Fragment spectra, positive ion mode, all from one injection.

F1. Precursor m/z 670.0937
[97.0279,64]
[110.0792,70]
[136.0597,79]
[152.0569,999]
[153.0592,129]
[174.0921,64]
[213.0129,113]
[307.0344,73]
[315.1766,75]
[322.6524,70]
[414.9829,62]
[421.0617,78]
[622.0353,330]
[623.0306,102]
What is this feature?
Fragments: 622.0353 C17H18N7O15P2+, 136.0597 C4H10NO4+, 97.0279 C5H5O2+. Ion C19H26N7O16P2+, likely [M+H]+ of C19H25N7O16P2; structure open. Retention time: 8.3 min.
Ranked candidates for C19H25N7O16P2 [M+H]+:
- Nc1nc2c(ncn2C2OC(CO)C(OP(=O)(O)OCC3OC(n4ccc(=O)[nH]c4=O)C(O)C3OP(=O)(O)O)C2O)c(=O)[nH]1: 0.15
- Nc1nc2c(ncn2C2OC(COP(=O)(OCC3OC(n4ccc(=O)[nH]c4=O)C(O)C3O)OP(=O)(O)O)C(O)C2O)c(=O)[nH]1: 0.14
- Nc1nc2c(ncn2C2OC(COP(=O)(O)O)C(OP(=O)(O)OCC3OC(n4ccc(=O)[nH]c4=O)C(O)C3O)C2O)c(=O)[nH]1: 0.09
- Nc1nc2c(ncn2C2OC(COP(=O)(O)O)C(O)C2OP(=O)(O)OCC2OC(n3ccc(=O)[nH]c3=O)C(O)C2O)c(=O)[nH]1: 0.09
- Nc1nc2c(ncn2C2OC(COP(=O)(O)OP(=O)(O)OCC3OC(n4ccc(=O)[nH]c4=O)C(O)C3O)C(O)C2O)c(=O)[nH]1: 0.08
- something else: 0.45

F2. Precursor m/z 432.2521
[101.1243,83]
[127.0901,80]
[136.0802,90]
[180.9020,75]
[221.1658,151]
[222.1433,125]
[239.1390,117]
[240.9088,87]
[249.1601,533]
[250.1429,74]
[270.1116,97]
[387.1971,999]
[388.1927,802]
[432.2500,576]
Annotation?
Losses from the precursor: C2H7N to 387.1971. Formula: undetermined. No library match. Retention time: 8.4 min.

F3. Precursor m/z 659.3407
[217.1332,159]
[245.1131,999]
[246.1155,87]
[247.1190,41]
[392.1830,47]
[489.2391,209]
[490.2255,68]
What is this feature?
[M+H]+ of C32H46N6O9; probably CC(NC(=O)C(N)C(C)C)C(=O)N1CCCC1C(=O)NC(Cc1ccccc1)C(=O)N1CCCC1C(=O)NC(CCC(=O)O)C(=O)O or a near isomer. Likely class: Carboxylic acids and derivatives. Retention time: 8.6 min.
Ranked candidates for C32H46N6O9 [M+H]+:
- CC(NC(=O)C(N)C(C)C)C(=O)N1CCCC1C(=O)NC(Cc1ccccc1)C(=O)N1CCCC1C(=O)NC(CCC(=O)O)C(=O)O: 0.75
- something else: 0.25

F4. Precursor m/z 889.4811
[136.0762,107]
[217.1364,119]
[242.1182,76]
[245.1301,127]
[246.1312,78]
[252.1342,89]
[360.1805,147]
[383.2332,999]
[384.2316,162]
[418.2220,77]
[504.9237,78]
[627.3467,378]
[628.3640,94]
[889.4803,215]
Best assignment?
Tentative composition C46H65N8O10+. Retention time: 9.0 min.

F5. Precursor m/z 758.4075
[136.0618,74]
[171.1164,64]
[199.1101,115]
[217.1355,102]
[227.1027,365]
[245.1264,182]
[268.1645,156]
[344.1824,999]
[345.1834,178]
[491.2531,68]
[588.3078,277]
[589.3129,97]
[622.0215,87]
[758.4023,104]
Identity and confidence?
Ion C37H56N7O10+, likely [M+H]+ of C37H55N7O10; structure open. Likely class: Carboxylic acids and derivatives. Retention time: 8.8 min.
Ranked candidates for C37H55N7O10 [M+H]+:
- CC(NC(=O)C(N)C(C)C)C(=O)N1CCCC1C(=O)NC(Cc1ccccc1)C(=O)N1CCCC1C(=O)NC(CCC(=O)O)C(=O)NC(C(=O)O)C(C)C (in silico): 0.22
- something else: 0.78

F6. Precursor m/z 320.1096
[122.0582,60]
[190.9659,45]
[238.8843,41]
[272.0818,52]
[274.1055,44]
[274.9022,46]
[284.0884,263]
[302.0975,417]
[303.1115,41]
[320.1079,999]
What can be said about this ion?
Losses from the precursor: H2O to 302.0975, 2 H2O to 284.0884, CH2O2 to 274.1055. [M+H]+ of C11H17N3O8; best candidate, uncertain: Tetrodotoxin, N=C1NC(O)C2C3OC4(O)OC(C(O)C2(N1)C4O)C3(O)CO. Retention time: 2.2 min.
Ranked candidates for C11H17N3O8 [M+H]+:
- Tetrodotoxin, N=C1NC(O)C2C3OC4(O)OC(C(O)C2(N1)C4O)C3(O)CO: 0.52
- NC(N)=NC12C(O)C3OC(O)(OC(C1C=O)C3(O)CO)C2O: 0.03
- something else: 0.45

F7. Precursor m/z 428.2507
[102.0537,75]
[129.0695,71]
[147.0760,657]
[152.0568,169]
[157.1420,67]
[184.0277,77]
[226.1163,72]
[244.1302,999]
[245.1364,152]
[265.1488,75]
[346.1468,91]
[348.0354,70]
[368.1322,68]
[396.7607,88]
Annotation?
Tentative composition C19H34N5O6+. This spectrum alone may not be enough to confirm it. Retention time: 8.2 min.

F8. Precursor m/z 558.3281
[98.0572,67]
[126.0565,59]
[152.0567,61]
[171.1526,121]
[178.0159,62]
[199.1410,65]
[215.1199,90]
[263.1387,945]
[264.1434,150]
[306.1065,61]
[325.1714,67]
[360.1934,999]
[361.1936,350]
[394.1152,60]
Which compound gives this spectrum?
[M+H]+ of C29H43N5O6; probably CC(C)C(N)C(=O)NC(C(=O)N1CCCC1C(=O)N1CCCC1C(=O)NC(Cc1ccccc1)C(=O)O)C(C)C or a near isomer. Likely class: Polypeptides. Retention time: 8.8 min.
Ranked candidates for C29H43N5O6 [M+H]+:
- CC(C)C(N)C(=O)NC(C(=O)N1CCCC1C(=O)N1CCCC1C(=O)NC(Cc1ccccc1)C(=O)O)C(C)C: 0.75
- something else: 0.25

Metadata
Instrument: maXis
Study design: Bacterial isolates cultured from the skin of Panamanian rocket frogs were extracted and profiled by LC-MS/MS to map metabolites onto a 3D frog model. Isolates come from dorsal and ventral body regions of four frogs. Controls include an R2A medium blank and pure compounds.
This injection: material: tetrodotoxin; run type: standard
Project: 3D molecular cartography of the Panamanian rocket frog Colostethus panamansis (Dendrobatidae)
